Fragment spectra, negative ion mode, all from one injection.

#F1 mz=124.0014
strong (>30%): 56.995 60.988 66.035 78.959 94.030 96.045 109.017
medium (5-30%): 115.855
No formula scored well. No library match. tR 958 s. Collision energy 40.

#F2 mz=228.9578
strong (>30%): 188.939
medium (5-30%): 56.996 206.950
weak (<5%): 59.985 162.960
Reads as inorganic or metal-containing ion. The spectrum may be mixed. tR 958 s. Collision energy 40.

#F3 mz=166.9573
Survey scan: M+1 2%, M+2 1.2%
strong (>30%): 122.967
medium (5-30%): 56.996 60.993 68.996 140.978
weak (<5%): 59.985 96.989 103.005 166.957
Precursor loses CO2 to 122.967. Ranked ion formulas (unconfirmed): C3H4O4PS- 0.22. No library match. tR 958 s. Collision energy 40.

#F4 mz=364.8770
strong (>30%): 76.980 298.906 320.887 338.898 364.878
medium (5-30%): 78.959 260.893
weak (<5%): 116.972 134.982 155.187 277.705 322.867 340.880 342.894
Reads as inorganic or metal-containing ion. tR 958 s. Collision energy 40.

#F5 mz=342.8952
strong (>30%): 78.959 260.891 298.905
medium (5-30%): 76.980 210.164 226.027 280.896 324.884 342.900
Reads as inorganic or metal-containing ion. tR 959 s. Collision energy 40.

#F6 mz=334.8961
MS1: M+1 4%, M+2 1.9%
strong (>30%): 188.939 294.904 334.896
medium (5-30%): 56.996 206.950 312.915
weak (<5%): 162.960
Reads as inorganic or metal-containing ion. tR 959 s. Collision energy 40.

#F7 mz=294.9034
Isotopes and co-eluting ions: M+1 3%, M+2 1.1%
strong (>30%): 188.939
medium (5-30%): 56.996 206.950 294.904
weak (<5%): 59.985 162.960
Reads as inorganic or metal-containing ion. tR 959 s. Collision energy 40.

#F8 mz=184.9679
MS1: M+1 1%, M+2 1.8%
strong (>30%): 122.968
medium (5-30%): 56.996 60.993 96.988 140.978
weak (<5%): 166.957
Precursor loses CO2 to 140.978. Ranked ion formulas (unconfirmed): C3H6O5PS- 0.76. If right, neutral C3H7O5PS, [M-H]-. Assuming C3H6O5PS-: main product ions: 166.957 C3H4O4PS-, 140.978 C2H6O3PS-. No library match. tR 959 s. Collision energy 40.

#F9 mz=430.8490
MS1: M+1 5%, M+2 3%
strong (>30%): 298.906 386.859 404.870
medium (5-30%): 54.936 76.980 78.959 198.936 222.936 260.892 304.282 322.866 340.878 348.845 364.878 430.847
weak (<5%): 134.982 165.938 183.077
Reads as inorganic or metal-containing ion. tR 959 s. Collision energy 40.

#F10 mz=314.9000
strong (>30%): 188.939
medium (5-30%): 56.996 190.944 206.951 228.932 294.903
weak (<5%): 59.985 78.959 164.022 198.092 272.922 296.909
Reads as inorganic or metal-containing ion. tR 959 s. Collision energy 40.

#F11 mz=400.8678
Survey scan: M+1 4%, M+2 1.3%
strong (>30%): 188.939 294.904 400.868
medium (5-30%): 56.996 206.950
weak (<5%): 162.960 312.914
Reads as inorganic or metal-containing ion. tR 960 s. Collision energy 40.

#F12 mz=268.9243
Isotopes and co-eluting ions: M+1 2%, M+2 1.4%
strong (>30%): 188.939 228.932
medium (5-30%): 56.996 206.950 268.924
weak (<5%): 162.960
Reads as inorganic or metal-containing ion. tR 960 s. Collision energy 40.

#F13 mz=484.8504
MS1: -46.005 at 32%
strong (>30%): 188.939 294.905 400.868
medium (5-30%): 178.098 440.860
Reads as inorganic or metal-containing ion. tR 960 s. Collision energy 40.

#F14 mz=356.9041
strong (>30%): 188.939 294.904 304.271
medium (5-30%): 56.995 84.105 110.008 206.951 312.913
Reads as inorganic or metal-containing ion. tR 961 s. Collision energy 40.

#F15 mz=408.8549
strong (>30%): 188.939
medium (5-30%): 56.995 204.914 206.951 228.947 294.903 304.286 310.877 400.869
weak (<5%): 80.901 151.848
Reads as inorganic or metal-containing ion. tR 961 s. Collision energy 40.

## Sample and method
Mass spectrometer: Thermo Q Exactive HF-X Orbitrap
Run type: pooled QC
Method: data-dependent MS/MS, negative mode
This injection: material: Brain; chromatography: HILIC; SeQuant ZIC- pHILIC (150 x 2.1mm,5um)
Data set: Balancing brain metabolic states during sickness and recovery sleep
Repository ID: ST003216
